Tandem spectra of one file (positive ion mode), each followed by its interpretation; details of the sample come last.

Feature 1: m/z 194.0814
MAIN PEAKS, over 15%	148.0755 [C9H10NO+] / 135.0441 [C8H7O2+] / 94.0655 [C6H8N+] / 176.0705 [C10H10NO2+] / 130.0653 [C9H8N+] / 141.9705 / 170.9730
OTHER PEAKS, up to 15%	58.0658 [C3H8N+] / 142.9780 / 101.0238 [C4H5O3+] / 82.9335 / 194.0816 [C10H12NO3+ precursor] / 147.9574 / 106.0652 [C7H8N+] / 118.9543 / 156.9567
ID: [M+H]+ of C10H11NO3; best candidate, uncertain: 4-Anilino-4-oxobutanoic acid, O=C(O)CCC(=O)Nc1ccccc1. tR 2.8 min.
Candidates for C10H11NO3 [M+H]+, with the chance of each: 4-Anilino-4-oxobutanoic acid, O=C(O)CCC(=O)Nc1ccccc1, p=55% | other, p=45%

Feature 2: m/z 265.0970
MAIN PEAKS, over 15%	265.0968 [C16H13N2O2+ precursor] / 206.0837 [C14H10N2+•]
OTHER PEAKS, up to 15%	247.0863 [C16H11N2O+] / 207.0917 [C14H11N2+] / 219.0914 [C15H11N2+] / 235.0864 [C15H11N2O+] / 185.0708 [C11H9N2O+] / 248.0928
ID: Likely Perlolyrine, OCc1ccc(-c2nccc3c2[nH]c2ccccc23)o1 (C16H12N2O2, [M+H]+). tR 2.9 min.
Candidates for C16H12N2O2 [M+H]+, with the chance of each: Perlolyrine, OCc1ccc(-c2nccc3c2[nH]c2ccccc23)o1, p=74% | other, p=26%

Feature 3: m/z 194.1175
MAIN PEAKS, over 15%	194.1172 [C11H16NO2+ precursor] / 135.0439 [C8H7O2+] / 141.9702 / 170.9730 / 58.0657 [C3H8N+]
OTHER PEAKS, up to 15%	82.9334 / 142.9779 / 149.0589 [C9H9O2+] / 147.9573 / 148.0749 [C9H10NO+] / 156.9574 / 118.9554 / 60.9863 / 137.9744
ID: Ion C11H16NO2+, likely [M+H]+ of C11H15NO2; structure open. A better scan would help confirm this. tR 2.9 min.

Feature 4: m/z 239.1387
MAIN PEAKS, over 15%	150.1278 [C10H16N+] / 110.0603 [C6H8NO+] / 221.0447 / 239.1390 [C12H19N2O3+ precursor] / 220.9549
OTHER PEAKS, up to 15%	82.0655 [C5H8N+] / 211.1434 [C11H19N2O2+] / 221.1072 / 108.0809 [C7H10N+] / 165.1383 [C10H17N2+] / 84.0811 [C5H10N+] / 138.1268 / 138.0546 [C7H8NO2+] / 206.0212 / 96.8864 / 56.0133
ID: Ion formula probably C12H19N2O3+. tR 2.9 min.

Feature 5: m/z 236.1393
MAIN PEAKS, over 15%	236.1394 [C12H18N3O2+ precursor] / 194.0924 [C9H12N3O2+] / 180.0769 [C8H10N3O2+]
OTHER PEAKS, up to 15%	224.8421 / 86.0967 [C5H12N+] / 213.0111 / 224.8200 / 208.1445 [C11H18N3O+] / 126.1270 [C8H16N+]
ID: Ion formula probably C12H18N3O2+. tR 2.9 min.

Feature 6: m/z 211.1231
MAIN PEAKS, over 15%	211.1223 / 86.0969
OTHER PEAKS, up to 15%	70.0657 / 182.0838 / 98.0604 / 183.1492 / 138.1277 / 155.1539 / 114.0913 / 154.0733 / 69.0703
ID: Ion C14H15N2+, likely [M+H]+ of C14H14N2; structure open. tR 2.9 min.

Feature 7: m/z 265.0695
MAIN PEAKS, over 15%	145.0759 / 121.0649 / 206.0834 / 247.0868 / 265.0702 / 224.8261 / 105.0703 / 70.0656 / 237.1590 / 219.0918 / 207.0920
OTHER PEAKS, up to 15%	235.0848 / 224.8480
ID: Ion formula C12H10N4NaO2+; adduct and structure open. Another ion of the same compound would help confirm this. tR 2.9 min.

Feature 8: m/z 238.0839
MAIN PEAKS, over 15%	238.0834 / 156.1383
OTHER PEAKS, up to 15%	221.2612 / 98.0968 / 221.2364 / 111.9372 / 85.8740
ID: Ion formula C13H13NNaO2+; adduct and structure open. Another ion of the same compound would help confirm this. tR 3.0 min.

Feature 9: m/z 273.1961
MAIN PEAKS, over 15%	273.1955 [C17H25N2O+ precursor] / 121.0649 [C8H9O+] / 153.1387 [C9H17N2+] / 255.1125 / 185.1068 [C12H13N2+] / 213.1019
OTHER PEAKS, up to 15%	137.0707 [C7H9N2O+] / 255.1446 / 227.1176 / 144.0447 [C9H6NO+] / 68.9007
ID: Ion formula probably C17H25N2O+. tR 3.0 min.

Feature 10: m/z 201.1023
MAIN PEAKS, over 15%	123.0554 [C6H7N2O+] / 201.1024 [C12H13N2O+ precursor] / 95.0607 [C5H7N2+]
OTHER PEAKS, up to 15%	83.0605 [C4H7N2+] / 155.9750 / 50.9523
ID: Ion C12H13N2O+, likely [M+H]+ of C12H12N2O; structure open. tR 3.0 min.
Candidates for C12H12N2O [M+H]+, with the chance of each: 3-benzyl-5-methyl-1H-pyrazin-2-one, Cc1c[nH]c(=O)c(Cc2ccccc2)n1, p=14% | Cc1cnc(Cc2ccccc2)c(=O)[nH]1 (in silico), p=6% | other, p=80%

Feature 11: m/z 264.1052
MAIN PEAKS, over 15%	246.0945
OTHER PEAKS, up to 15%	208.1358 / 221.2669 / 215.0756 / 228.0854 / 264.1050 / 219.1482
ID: Neutral losses: H2O to 246.0945. Formula candidates: C14H18NO2S+ 0.78. Top candidate: [M+H]+ of C14H17NO2S. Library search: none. tR 3.0 min.

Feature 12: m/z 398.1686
MAIN PEAKS, over 15%	398.1689 [C19H25N3NaO5+ precursor] / 137.0686 [C5H10N2NaO+] / 221.1326 [C17H17+]
OTHER PEAKS, up to 15%	256.0940 / 303.3229 / 303.8531 / 122.1640 / 353.0750 / 122.1038 / 64.9369
ID: Ion formula probably C19H25N3NaO5+. tR 3.0 min.

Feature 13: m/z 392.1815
MAIN PEAKS, over 15%	113.0711 [C5H9N2O+] / 136.0757 [C8H10NO+] / 219.2775 / 234.1129 [C13H16NO3+] / 114.0549 [C5H8NO2+]
OTHER PEAKS, up to 15%	219.2512 / 293.9056 / 303.3495 / 163.1773 / 109.8710
ID: Ion formula probably C19H26N3O6+. tR 3.1 min.

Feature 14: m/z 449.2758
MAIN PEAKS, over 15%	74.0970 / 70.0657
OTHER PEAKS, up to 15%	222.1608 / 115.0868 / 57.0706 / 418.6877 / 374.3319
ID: Small ions: 115.0868 C5H11N2O+, 74.0970 C4H12N+. Formula: undetermined. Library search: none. tR 3.1 min.

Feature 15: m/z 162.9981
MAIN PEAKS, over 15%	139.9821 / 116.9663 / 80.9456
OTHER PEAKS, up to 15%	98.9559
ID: Likely inorganic or metal-containing ion. tR 3.1 min.

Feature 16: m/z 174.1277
MAIN PEAKS, over 15%	174.1277 [C12H16N+ precursor] / 132.0808 [C9H10N+]
OTHER PEAKS, up to 15%	96.0448 / 118.0658 [C8H8N+] / 159.1041 [C11H13N+•] / 145.0884 [C10H11N+•] / 57.0705 [C4H9+] / 146.0599 / 57.0340 / 56.9652 / 146.0813 / 160.0800 / 146.0961 [C10H12N+] / 144.0802 [C10H10N+] / 129.0695 [C10H9+] / 158.0958 [C11H12N+] / 151.0746 / 89.8771
ID: Likely 2,2,4-Trimethyl-1,2-dihydroquinoline, CC1=CC(C)(C)Nc2ccccc21 (C12H15N, [M+H]+). tR 3.1 min.
Candidates for C12H15N [M+H]+, with the chance of each: 2,2,4-Trimethyl-1,2-dihydroquinoline, CC1=CC(C)(C)Nc2ccccc21, p=74% | other, p=26%

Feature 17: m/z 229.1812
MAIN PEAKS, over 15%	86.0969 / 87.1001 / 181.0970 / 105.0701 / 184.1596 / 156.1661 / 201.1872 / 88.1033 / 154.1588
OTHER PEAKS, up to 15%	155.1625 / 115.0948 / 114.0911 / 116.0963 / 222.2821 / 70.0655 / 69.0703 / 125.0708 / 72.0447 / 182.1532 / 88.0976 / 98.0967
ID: Ion formula probably C12H23N2O2+. The selected precursor is its M+2 isotope peak. tR 3.1 min.

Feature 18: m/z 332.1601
MAIN PEAKS, over 15%	141.1022 [C7H13N2O+] / 211.1072 [C10H15N2O3+] / 169.0972 [C8H13N2O2+] / 86.0969 [C5H12N+] / 174.0545 [C10H8NO2+] / 224.1459
OTHER PEAKS, up to 15%	113.1075 [C6H13N2+] / 85.0402 [C3H5N2O+] / 146.0596 [C9H8NO+] / 120.0443 [C7H6NO+] / 94.0651 [C6H8N+] / 106.1008
ID: Ion formula probably C17H22N3O4+. tR 3.1 min.

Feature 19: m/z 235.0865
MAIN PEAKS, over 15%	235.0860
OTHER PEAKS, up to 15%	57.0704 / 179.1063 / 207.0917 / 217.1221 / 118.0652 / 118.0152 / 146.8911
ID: Ion formula probably C15H11N2O+. A better scan would help confirm this. tR 3.2 min.

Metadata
Species: Bacillus subtilis
Mass spectrometer: Q Exactive HF
Preparation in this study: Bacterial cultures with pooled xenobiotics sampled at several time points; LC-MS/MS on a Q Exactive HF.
Run details: time: time point 4; treatment: control (no xenobiotics); method: Q Exactive HF
Study: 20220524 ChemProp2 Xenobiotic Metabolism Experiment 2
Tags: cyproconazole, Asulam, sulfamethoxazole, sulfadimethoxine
